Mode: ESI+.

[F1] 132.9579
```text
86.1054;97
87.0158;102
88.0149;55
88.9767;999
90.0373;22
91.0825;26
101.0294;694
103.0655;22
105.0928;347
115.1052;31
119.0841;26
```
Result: Reads as inorganic or metal-containing ion. A better scan would help confirm this. Elutes at 10.0 min.

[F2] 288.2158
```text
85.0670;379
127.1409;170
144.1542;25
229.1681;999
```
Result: Ion formula C15H30NO4+; adduct and structure open. A better scan would help confirm this. Elutes at 10.5 min.

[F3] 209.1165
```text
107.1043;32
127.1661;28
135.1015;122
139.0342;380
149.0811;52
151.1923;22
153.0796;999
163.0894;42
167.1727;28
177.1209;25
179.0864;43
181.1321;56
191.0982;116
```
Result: Ion formula probably C12H17O3+. A better scan would help confirm this. Some main peaks are unassigned, so the spectrum may be mixed. Elutes at 11.5 min.

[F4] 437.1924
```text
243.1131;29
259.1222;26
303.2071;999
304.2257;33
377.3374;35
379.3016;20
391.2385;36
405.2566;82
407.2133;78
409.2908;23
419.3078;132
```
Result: Ion formula probably C24H30NaO6+. Another ion of the same compound would help confirm this. Elutes at 11.6 min.

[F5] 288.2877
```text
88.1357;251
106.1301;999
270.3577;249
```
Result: Ion formula probably C17H38NO2+. A better scan would help confirm this. Some main peaks are unassigned, so the spectrum may be mixed. Elutes at 11.0 min.

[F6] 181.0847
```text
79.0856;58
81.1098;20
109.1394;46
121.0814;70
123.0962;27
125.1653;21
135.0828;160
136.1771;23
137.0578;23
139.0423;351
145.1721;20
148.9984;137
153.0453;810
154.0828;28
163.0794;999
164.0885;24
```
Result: Ion formula probably C10H13O3+. A better scan would help confirm this. Some main peaks are unassigned, so the spectrum may be mixed. Elutes at 11.1 min.

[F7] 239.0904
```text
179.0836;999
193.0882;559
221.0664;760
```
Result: Ion formula probably C12H15O5+. A better scan would help confirm this. Some main peaks are unassigned, so the spectrum may be mixed. Elutes at 10.1 min.

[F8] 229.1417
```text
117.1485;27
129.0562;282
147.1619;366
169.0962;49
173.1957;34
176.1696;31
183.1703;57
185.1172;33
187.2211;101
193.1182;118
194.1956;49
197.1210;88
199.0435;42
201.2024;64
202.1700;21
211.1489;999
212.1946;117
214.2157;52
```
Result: Ion formula probably C12H21O4+. A better scan would help confirm this. Some main peaks are unassigned, so the spectrum may be mixed. Elutes at 11.0 min.

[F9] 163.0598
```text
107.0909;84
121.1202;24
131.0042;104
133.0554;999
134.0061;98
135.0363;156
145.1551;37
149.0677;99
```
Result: Ion formula probably C6H11O5+. A better scan would help confirm this. Some main peaks are unassigned, so the spectrum may be mixed. Elutes at 10.6 min.

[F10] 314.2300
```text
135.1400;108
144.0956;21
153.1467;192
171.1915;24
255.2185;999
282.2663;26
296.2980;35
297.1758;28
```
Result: Ion formula probably C17H32NO4+. A better scan would help confirm this. Elutes at 10.8 min.

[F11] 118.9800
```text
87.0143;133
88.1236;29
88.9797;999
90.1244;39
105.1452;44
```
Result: Reads as inorganic or metal-containing ion. A better scan would help confirm this. Elutes at 10.3 min.

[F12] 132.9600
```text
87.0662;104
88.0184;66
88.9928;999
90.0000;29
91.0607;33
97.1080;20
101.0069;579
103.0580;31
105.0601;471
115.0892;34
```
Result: Reads as inorganic or metal-containing ion. A better scan would help confirm this. Elutes at 10.2 min.

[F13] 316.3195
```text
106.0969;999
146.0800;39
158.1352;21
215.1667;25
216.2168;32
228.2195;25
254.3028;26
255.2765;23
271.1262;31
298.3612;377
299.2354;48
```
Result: Ion formula probably C19H42NO2+. A better scan would help confirm this. Some main peaks are unassigned, so the spectrum may be mixed. Elutes at 11.2 min.

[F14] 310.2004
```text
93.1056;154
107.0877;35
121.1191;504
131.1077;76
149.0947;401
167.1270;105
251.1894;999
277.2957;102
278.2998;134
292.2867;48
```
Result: Ion formula probably C15H29NNaO4+. Another ion of the same compound would help confirm this. Elutes at 10.4 min.
Peak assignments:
131.1077: C7H15O2+ (loss of C8H14NNaO2)

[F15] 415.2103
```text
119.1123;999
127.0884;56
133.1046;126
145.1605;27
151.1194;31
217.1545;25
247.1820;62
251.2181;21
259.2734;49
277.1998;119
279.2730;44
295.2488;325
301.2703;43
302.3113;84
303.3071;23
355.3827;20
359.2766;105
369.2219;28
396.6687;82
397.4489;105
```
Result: Ion formula probably C24H31O6+. A better scan would help confirm this. Some main peaks are unassigned, so the spectrum may be mixed. Elutes at 11.6 min.

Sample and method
Organism: Homo sapiens
Instrument: LTQ Orbitrap Velos (Thermo Scientific)
Material: maternal plasma
Title: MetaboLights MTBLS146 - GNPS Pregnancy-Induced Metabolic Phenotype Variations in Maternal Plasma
Keywords: Homo sapiens
